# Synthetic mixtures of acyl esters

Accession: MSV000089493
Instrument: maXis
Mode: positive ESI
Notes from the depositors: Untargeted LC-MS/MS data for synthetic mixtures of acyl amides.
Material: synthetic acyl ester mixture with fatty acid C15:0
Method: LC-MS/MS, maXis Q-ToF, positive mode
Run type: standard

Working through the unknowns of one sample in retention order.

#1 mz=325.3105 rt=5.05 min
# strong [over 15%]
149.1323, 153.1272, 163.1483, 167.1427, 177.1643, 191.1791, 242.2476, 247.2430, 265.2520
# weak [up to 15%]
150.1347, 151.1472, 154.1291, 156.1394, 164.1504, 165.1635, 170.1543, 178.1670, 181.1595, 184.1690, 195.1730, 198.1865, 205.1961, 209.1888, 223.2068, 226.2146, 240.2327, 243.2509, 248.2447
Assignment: C21H41O2+; most likely C21H40O2 as [M+H]+. No structure assigned. (p = 0.89).
Annotated peaks: m/z 265.2520 C18H33O+ (C3H8O lost) | m/z 247.2430 C18H31+ (C3H10O2 lost) | m/z 209.1888 C14H25O+ | m/z 181.1595 C12H21O+ | m/z 177.1643 C13H21+ | m/z 167.1427 C11H19O+ | m/z 165.1635 C12H21+ | m/z 163.1483 C12H19+ | m/z 153.1272 C10H17O+ | m/z 151.1472 C11H19+ | m/z 149.1323 C11H17+

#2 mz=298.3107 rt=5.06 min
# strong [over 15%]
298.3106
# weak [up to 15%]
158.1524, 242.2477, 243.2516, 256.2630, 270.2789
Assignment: Tentatively N-butylpentadecanamide, CCCCCCCCCCCCCCC(=O)NCCCC or a related isomer (C19H39NO, [M+H]+). (p = 0.51).
Candidates for C19H39NO [M+H]+, with the chance of each: N-butylpentadecanamide, CCCCCCCCCCCCCCC(=O)NCCCC, p=0.35 | something else, p=0.65
Annotated peaks: m/z 298.3106 C19H40NO+ (precursor) | m/z 270.2789 C17H36NO+ (C2H4 lost) | m/z 256.2630 C16H34NO+ (C3H6 lost) | m/z 242.2477 C15H32NO+ (C4H8 lost)

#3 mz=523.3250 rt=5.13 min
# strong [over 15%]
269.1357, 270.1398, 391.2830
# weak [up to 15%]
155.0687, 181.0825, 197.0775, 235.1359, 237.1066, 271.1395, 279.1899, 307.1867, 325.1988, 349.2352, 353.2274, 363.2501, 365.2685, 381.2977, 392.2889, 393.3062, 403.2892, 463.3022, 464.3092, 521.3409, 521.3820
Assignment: C27H48NaO8+; most likely C27H48O8 as [M+Na]+. No structure assigned. This scan alone may not settle the call. (p = 0.86).
Candidates for C27H48O8 [M+Na]+, with the chance of each: 2,3-diacetyloxypropyl 12-acetyloxyoctadecanoate, CCCCCCC(CCCCCCCCCCC(=O)OCC(COC(C)=O)OC(C)=O)OC(C)=O, p=0.30 | 1,3-diacetyloxypropan-2-yl 12-acetyloxyoctadecanoate, CCCCCCC(CCCCCCCCCCC(=O)OC(COC(C)=O)COC(C)=O)OC(C)=O, p=0.06 | CCCCCCCC(CCCCCCCCCC(=O)OCC(COC(C)=O)OC(C)=O)OC(C)=O, p=0.05 | 2,3-diacetyloxypropyl 3-acetyloxyoctadecanoate, CCCCCCCCCCCCCCCC(CC(=O)OCC(COC(C)=O)OC(C)=O)OC(C)=O, p=0.03 | something else, p=0.56
Annotated peaks: m/z 463.3022 C25H44NaO6+ (C2H4O2 lost) | m/z 349.2352 C19H34NaO4+ | m/z 325.1988 C16H30NaO5+ | m/z 269.1357 C12H22NaO5+ | m/z 155.0687 C6H12NaO3+

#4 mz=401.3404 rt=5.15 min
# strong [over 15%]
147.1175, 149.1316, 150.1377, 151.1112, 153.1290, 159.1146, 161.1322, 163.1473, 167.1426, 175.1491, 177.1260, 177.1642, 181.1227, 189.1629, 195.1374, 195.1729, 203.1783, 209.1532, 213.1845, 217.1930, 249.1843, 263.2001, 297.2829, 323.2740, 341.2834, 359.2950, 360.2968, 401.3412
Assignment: Tentative formulas, best first: C27H45O2+ 0.54. Assuming C27H45O2+: main product ions: 359.2950 C24H39O2+, 341.2834 C24H37O+, 323.2740 C24H35+, 263.2001 C17H27O2+, 249.1843 C16H25O2+, 213.1845 C13H25O2+, 209.1532 C13H21O2+, 203.1783 C15H23+, 195.1374 C12H19O2+, 189.1629 C14H21+, 181.1227 C11H17O2+, 177.1642 C13H21+, 167.1426 C11H19O+, 163.1473 C12H19+, 161.1322 C12H17+, 151.1112 C10H15O+, 149.1316 C11H17+, 147.1175 C11H15+. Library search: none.

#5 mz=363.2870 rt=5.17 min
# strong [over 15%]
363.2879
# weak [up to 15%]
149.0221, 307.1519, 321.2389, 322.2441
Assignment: Ion formula probably C21H40NaO3+. This scan alone may not settle the call.

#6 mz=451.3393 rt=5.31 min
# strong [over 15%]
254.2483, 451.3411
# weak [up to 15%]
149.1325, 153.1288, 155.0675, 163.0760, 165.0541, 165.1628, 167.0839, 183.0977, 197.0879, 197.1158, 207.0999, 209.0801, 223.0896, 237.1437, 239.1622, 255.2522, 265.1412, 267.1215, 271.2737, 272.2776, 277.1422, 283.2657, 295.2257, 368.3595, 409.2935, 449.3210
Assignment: Mass differences fit C3H6 to 409.2935. Low-mass fragments fit 149.1325 C11H17+. No formula scored well. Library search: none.

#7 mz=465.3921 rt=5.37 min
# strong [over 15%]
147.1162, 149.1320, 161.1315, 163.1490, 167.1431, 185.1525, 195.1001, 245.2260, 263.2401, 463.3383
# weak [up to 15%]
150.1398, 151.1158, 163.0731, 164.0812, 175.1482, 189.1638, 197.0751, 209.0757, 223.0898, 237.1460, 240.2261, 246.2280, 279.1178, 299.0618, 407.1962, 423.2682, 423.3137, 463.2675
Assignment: C29H53O4+; most likely C29H52O4 as [M+H]+. No structure assigned. (p = 0.74).
Annotated peaks: m/z 245.2260 C18H29+ | m/z 189.1638 C14H21+ | m/z 185.1525 C11H21O2+ | m/z 175.1482 C13H19+ | m/z 167.1431 C11H19O+ | m/z 163.1490 C12H19+ | m/z 161.1315 C12H17+ | m/z 149.1320 C11H17+ | m/z 147.1162 C11H15+

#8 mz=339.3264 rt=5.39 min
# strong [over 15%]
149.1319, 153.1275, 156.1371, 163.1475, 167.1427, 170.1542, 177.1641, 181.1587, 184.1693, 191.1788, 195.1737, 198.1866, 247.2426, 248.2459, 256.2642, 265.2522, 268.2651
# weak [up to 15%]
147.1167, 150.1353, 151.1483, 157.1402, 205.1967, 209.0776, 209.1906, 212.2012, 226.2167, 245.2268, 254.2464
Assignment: C22H43O2+; most likely C22H42O2 as [M+H]+. No structure assigned.

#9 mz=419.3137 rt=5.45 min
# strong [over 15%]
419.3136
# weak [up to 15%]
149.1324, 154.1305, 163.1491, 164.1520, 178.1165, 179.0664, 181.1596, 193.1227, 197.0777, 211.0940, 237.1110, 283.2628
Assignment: C24H44NaO4+; most likely C24H44O4 as [M+Na]+. No structure assigned.

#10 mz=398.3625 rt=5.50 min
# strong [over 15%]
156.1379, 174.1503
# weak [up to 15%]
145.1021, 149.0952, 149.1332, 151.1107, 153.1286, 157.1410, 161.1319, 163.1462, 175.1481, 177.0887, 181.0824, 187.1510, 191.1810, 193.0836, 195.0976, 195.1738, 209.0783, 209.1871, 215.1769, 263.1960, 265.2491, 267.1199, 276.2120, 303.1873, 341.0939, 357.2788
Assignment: Low-mass fragments fit 161.1319 C12H17+, 149.1332 C11H17+. Tentative formulas, best first: C24H48NO3+ 0.34. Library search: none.

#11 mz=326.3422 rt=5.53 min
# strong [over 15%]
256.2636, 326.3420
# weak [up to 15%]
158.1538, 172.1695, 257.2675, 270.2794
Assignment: C21H44NO+; most likely C21H43NO as [M+H]+. No structure assigned. (p = 0.99).
Candidates for C21H43NO [M+H]+, with the chance of each: amylamine-C16:0, CCCCCCCCCCCCCCCC(=O)NCCCCC, p=0.16 | N-(3-methylbutyl)hexadecanamide, CCCCCCCCCCCCCCCC(=O)NCCC(C)C, p=0.10 | CCCCCCCCCCCCCCCC(=O)NCC(C)CC (in silico), p=0.06 | something else, p=0.68
Annotated peaks: m/z 326.3420 C21H44NO+ (precursor) | m/z 270.2794 C17H36NO+ (C4H8 lost) | m/z 256.2636 C16H34NO+ (C5H10 lost) | m/z 158.1538 C9H20NO+

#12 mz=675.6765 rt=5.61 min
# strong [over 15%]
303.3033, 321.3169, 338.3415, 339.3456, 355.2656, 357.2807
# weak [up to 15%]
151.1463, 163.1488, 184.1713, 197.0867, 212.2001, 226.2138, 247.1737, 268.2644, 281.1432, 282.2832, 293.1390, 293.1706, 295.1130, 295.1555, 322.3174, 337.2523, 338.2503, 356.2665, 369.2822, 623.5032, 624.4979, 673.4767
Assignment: Ion formula probably C44H87N2O2+. Another ion of the same compound would help confirm this.

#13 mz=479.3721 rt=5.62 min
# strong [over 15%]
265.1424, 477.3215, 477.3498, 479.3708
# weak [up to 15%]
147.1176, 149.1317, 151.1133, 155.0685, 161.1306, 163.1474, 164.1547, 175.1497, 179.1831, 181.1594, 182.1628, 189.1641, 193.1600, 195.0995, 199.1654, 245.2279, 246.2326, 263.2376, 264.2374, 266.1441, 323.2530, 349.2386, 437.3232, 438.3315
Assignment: Ion formula probably C29H51O5+. This scan alone may not settle the call.

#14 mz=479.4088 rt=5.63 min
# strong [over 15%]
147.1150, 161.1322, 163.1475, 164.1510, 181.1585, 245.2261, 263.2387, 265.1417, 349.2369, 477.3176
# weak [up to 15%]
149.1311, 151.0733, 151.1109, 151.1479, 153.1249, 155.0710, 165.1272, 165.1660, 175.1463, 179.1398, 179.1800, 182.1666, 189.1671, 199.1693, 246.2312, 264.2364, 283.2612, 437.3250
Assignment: The ion is C30H55O4+. This scan alone may not settle the call.

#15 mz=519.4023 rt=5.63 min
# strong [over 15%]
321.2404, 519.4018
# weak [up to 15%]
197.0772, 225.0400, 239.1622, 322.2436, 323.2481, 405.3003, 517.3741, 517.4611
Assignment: Ion formula probably C32H55O5+. This scan alone may not settle the call.

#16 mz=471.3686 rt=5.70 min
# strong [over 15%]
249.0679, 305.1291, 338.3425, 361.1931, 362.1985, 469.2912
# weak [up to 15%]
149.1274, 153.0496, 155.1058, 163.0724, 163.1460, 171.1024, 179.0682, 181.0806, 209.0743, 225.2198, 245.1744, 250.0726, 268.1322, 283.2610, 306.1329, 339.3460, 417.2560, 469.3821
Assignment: The ion is C27H51O6+. Another ion of the same compound would help confirm this. Much of the strong signal is not assigned to this ion.

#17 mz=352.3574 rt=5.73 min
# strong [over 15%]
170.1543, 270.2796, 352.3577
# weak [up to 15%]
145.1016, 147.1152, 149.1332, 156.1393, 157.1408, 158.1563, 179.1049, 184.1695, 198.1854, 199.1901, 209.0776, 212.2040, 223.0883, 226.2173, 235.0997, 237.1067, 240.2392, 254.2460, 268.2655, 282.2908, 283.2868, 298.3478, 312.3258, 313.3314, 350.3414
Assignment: Tentatively amylamine-C18:1, CCCCCCCCC=CCCCCCCCC(=O)NCCCCC or a related isomer (C23H45NO, [M+H]+). (p = 0.55).
Annotated peaks: m/z 352.3577 C23H46NO+ (precursor) | m/z 312.3258 C20H42NO+ (C3H4 lost) | m/z 298.3478 C20H44N+ (C3H2O lost) | m/z 270.2796 C17H36NO+ (C6H10 lost) | m/z 226.2173 C14H28NO+ | m/z 198.1854 C12H24NO+ | m/z 184.1695 C11H22NO+ | m/z 170.1543 C10H20NO+ | m/z 149.1332 C11H17+

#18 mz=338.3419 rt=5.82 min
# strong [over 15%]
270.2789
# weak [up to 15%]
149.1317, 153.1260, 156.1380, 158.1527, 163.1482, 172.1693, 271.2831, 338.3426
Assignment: Tentatively amylamine-C17:1, CCCCCCC=CCCCCCCCCC(=O)NCCCCC or a related isomer (C22H43NO, [M+H]+). (p = 0.51).
Annotated peaks: m/z 338.3426 C22H44NO+ (precursor) | m/z 270.2789 C17H36NO+ (C5H8 lost) | m/z 149.1317 C11H17+

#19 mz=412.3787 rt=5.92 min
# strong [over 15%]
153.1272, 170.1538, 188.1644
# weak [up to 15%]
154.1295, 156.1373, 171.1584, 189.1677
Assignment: Ion formula probably C25H50NO3+. (p = 0.88).
Annotated peaks: m/z 188.1644 C10H22NO2+ | m/z 170.1538 C10H20NO+ | m/z 153.1272 C10H17O+
